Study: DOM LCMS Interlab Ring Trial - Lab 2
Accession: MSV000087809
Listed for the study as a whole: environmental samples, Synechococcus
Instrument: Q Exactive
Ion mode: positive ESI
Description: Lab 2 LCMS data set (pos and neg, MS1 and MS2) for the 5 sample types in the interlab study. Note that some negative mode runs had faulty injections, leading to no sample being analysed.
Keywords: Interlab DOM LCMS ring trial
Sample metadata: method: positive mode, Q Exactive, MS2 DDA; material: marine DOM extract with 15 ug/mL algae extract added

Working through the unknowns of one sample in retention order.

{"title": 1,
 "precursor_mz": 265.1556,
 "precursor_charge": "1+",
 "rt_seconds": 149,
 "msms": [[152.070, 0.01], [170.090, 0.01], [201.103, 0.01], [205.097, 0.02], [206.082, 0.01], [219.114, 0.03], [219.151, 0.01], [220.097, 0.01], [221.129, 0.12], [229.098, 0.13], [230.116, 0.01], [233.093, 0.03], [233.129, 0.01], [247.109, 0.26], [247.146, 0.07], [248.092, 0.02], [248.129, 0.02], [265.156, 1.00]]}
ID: Best ion formula, uncertain: C14H21N2O3+. A better scan would help confirm this.

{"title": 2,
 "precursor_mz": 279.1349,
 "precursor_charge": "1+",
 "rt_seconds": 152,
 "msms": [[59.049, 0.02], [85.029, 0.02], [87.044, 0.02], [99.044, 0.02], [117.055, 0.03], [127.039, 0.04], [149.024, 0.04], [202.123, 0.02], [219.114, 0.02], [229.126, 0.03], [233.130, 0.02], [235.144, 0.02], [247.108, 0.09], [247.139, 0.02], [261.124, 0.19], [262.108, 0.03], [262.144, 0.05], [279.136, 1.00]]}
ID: Best ion formula, uncertain: C14H19N2O4+. A better scan would help confirm this. Estimated probability 0.83.
Fragment ions: 59.049 = C3H7O+; 85.029 = C4H5O2+; 87.044 = C4H7O2+; 99.044 = C5H7O2+; 117.055 = C5H9O3+; 127.039 = C6H7O3+; 149.024 = C8H5O3+; 202.123 = C13H16NO+; 219.114 = C12H15N2O2+; 233.130 = C13H17N2O2+; 235.144 = C13H19N2O2+; 247.108 = C13H15N2O3+; 261.124 = C14H17N2O3+; 262.108 = C14H16NO4+; 279.136 = C14H19N2O4+ precursor

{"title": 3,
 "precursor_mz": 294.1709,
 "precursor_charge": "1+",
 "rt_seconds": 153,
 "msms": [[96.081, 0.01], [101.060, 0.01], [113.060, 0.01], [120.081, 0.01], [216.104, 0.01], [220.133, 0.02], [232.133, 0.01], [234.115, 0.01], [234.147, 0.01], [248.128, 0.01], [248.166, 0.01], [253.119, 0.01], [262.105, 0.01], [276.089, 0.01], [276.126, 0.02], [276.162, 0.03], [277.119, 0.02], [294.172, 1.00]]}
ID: Best ion formula, uncertain: C16H24NO4+. Estimated probability 0.57.
Fragment ions: 96.081 = C6H10N+; 101.060 = C5H9O2+; 113.060 = C6H9O2+; 120.081 = C8H10N+; 220.133 = C13H18NO2+; 232.133 = C14H18NO2+; 248.128 = C14H18NO3+; 294.172 = C16H24NO4+ precursor

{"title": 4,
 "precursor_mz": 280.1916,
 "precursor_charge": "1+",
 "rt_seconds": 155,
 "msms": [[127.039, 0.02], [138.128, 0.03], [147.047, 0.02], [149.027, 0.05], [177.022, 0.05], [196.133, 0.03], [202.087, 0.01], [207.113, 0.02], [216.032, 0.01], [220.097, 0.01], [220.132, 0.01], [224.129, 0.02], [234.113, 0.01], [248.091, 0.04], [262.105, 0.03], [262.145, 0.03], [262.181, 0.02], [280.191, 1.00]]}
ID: Neutral losses: H2O to 262.181, C4H8 to 224.129. Low-mass fragments fit 138.128 C9H16N+, 127.039 C6H7O3+.

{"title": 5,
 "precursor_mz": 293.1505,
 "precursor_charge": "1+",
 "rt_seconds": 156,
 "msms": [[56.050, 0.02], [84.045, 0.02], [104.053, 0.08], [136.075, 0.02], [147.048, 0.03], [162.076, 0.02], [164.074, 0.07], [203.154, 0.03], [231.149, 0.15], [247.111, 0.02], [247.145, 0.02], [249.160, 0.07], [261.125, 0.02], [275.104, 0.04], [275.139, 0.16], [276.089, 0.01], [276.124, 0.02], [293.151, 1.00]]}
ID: Best ion formula, uncertain: C15H21N2O4+. Estimated probability 0.52.
Fragment ions: 56.050 = C3H6N+; 84.045 = C4H6NO+; 136.075 = C8H10NO+; 162.076 = C6H12NO4+; 203.154 = C13H19N2+; 231.149 = C14H19N2O+; 247.145 = C14H19N2O2+; 249.160 = C14H21N2O2+; 275.139 = C15H19N2O3+; 276.124 = C15H18NO4+; 293.151 = C15H21N2O4+ precursor

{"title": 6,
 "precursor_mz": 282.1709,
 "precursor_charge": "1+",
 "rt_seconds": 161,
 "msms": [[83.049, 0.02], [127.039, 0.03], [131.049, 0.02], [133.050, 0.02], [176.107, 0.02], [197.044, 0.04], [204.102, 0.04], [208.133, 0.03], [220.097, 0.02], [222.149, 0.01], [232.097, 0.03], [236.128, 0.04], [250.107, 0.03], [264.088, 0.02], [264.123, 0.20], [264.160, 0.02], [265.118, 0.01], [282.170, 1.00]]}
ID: C15H24NO4+; most likely C15H23NO4 as [M+H]+. No structure assigned.

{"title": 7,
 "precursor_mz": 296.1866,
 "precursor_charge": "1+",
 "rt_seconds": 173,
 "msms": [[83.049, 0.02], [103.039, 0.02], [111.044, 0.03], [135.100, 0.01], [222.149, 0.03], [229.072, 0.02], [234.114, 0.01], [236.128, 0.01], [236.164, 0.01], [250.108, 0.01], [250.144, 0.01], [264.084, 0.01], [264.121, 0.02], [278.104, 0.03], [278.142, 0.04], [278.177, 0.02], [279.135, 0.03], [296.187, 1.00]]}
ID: Composition C16H26NO4+; not identified further. A better scan would help confirm this.

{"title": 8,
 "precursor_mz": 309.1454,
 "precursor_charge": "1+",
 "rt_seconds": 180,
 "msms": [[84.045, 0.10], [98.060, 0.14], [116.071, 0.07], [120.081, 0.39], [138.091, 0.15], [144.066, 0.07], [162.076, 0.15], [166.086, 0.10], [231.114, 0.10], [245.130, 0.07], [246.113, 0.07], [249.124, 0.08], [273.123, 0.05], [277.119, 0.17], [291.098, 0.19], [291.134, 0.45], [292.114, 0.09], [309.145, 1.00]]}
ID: C15H21N2O5+; most likely C15H20N2O5 as [M+H]+. No structure assigned. Estimated probability 0.70.
Fragment ions: 84.045 = C4H6NO+; 98.060 = C5H8NO+; 116.071 = C5H10NO2+; 120.081 = C8H10N+; 138.091 = C8H12NO+; 144.066 = C6H10NO3+; 162.076 = C6H12NO4+; 166.086 = C9H12NO2+; 246.113 = C14H16NO3+; 249.124 = C13H17N2O3+; 273.123 = C15H17N2O3+; 277.119 = C14H17N2O4+; 291.134 = C15H19N2O4+; 309.145 = C15H21N2O5+ precursor

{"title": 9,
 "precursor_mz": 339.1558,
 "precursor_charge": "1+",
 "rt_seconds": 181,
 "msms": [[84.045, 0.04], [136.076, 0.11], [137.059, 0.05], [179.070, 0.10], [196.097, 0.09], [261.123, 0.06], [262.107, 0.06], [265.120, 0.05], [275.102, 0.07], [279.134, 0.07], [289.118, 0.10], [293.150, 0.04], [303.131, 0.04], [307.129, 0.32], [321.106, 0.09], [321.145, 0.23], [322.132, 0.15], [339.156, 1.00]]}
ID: C16H23N2O6+; most likely C16H22N2O6 as [M+H]+. No structure assigned. Estimated probability 0.83.
Fragment ions: 84.045 = C4H6NO+; 136.076 = C8H10NO+; 137.059 = C8H9O2+; 179.070 = C10H11O3+; 196.097 = C10H14NO3+; 261.123 = C14H17N2O3+; 262.107 = C14H16NO4+; 279.134 = C14H19N2O4+; 289.118 = C15H17N2O4+; 293.150 = C15H21N2O4+; 307.129 = C15H19N2O5+; 321.145 = C16H21N2O5+; 339.156 = C16H23N2O6+ precursor

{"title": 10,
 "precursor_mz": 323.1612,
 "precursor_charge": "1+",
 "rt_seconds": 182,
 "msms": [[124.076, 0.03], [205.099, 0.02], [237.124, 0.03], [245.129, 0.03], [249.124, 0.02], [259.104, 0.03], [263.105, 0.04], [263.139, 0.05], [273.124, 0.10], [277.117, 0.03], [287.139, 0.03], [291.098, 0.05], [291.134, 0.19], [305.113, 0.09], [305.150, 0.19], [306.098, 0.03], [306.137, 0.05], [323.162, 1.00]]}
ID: Best ion formula, uncertain: C16H23N2O5+. Estimated probability 0.81.
Fragment ions: 124.076 = C7H10NO+; 237.124 = C12H17N2O3+; 245.129 = C14H17N2O2+; 249.124 = C13H17N2O3+; 263.139 = C14H19N2O3+; 273.124 = C15H17N2O3+; 287.139 = C16H19N2O3+; 291.134 = C15H19N2O4+; 305.150 = C16H21N2O4+; 323.162 = C16H23N2O5+ precursor

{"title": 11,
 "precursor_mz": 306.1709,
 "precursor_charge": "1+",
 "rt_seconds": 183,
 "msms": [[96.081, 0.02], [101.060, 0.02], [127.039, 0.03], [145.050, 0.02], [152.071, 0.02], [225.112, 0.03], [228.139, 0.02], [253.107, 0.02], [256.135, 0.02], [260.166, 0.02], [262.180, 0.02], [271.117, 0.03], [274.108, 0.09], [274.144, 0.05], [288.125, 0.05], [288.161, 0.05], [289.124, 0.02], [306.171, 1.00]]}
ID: Best ion formula, uncertain: C17H24NO4+. Estimated probability 0.80.
Fragment ions: 96.081 = C6H10N+; 101.060 = C5H9O2+; 127.039 = C6H7O3+; 145.050 = C6H9O4+; 152.071 = C8H10NO2+; 225.112 = C12H17O4+; 228.139 = C15H18NO+; 260.166 = C16H22NO2+; 262.180 = C16H24NO2+; 274.144 = C16H20NO3+; 288.161 = C17H22NO3+; 306.171 = C17H24NO4+ precursor

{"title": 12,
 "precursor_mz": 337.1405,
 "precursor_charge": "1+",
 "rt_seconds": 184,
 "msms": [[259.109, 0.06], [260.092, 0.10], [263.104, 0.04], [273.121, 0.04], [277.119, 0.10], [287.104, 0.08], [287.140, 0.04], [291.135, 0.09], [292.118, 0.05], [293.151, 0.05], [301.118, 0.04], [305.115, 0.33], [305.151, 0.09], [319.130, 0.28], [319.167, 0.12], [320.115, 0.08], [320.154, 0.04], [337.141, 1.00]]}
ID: Best ion formula, uncertain: C16H21N2O6+. Estimated probability 0.81.
Fragment ions: 259.109 = C14H15N2O3+; 260.092 = C14H14NO4+; 263.104 = C13H15N2O4+; 273.121 = C12H19NO6+•; 277.119 = C14H17N2O4+; 287.104 = C15H15N2O4+; 291.135 = C15H19N2O4+; 292.118 = C15H18NO5+; 293.151 = C15H21N2O4+; 301.118 = C16H17N2O4+; 305.115 = C15H17N2O5+; 319.130 = C16H19N2O5+; 337.141 = C16H21N2O6+ precursor

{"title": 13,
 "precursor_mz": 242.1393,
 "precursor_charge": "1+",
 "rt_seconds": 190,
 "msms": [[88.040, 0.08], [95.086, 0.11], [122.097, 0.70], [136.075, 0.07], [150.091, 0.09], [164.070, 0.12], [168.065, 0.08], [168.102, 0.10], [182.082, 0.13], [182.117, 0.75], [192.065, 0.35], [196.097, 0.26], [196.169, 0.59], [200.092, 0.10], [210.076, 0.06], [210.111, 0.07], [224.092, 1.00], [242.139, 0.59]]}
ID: C12H20NO4+; most likely C12H19NO4 as [M+H]+. No structure assigned. Estimated probability 0.86.
Fragment ions: 88.040 = C3H6NO2+; 95.086 = C7H11+; 122.097 = C8H12N+; 136.075 = C8H10NO+; 150.091 = C9H12NO+; 164.070 = C9H10NO2+; 168.065 = C8H10NO3+; 168.102 = C9H14NO2+; 182.082 = C9H12NO3+; 182.117 = C10H16NO2+; 196.097 = C10H14NO3+; 200.092 = C9H14NO4+; 242.139 = C12H20NO4+ precursor

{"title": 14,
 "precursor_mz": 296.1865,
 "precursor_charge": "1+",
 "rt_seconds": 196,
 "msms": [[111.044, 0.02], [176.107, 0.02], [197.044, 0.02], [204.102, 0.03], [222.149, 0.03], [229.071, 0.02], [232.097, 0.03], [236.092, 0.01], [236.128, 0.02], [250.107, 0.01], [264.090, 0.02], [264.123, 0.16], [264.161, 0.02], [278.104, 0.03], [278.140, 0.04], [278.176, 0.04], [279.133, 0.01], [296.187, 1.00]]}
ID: Best ion formula, uncertain: C16H26NO4+. A better scan would help confirm this.

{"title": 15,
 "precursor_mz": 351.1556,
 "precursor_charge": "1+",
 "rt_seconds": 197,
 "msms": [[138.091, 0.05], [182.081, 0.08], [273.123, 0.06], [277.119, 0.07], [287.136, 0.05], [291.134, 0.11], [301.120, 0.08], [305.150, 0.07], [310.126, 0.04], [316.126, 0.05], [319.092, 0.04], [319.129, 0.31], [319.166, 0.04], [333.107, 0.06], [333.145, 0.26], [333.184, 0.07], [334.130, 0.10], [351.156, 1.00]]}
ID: Best ion formula, uncertain: C17H23N2O6+. A better scan would help confirm this. Estimated probability 0.75.
Fragment ions: 138.091 = C8H12NO+; 182.081 = C9H12NO3+; 273.123 = C15H17N2O3+; 277.119 = C14H17N2O4+; 287.136 = C13H21NO6+•; 291.134 = C15H19N2O4+; 301.120 = C16H17N2O4+; 305.150 = C16H21N2O4+; 319.129 = C16H19N2O5+; 333.145 = C17H21N2O5+; 351.156 = C17H23N2O6+ precursor
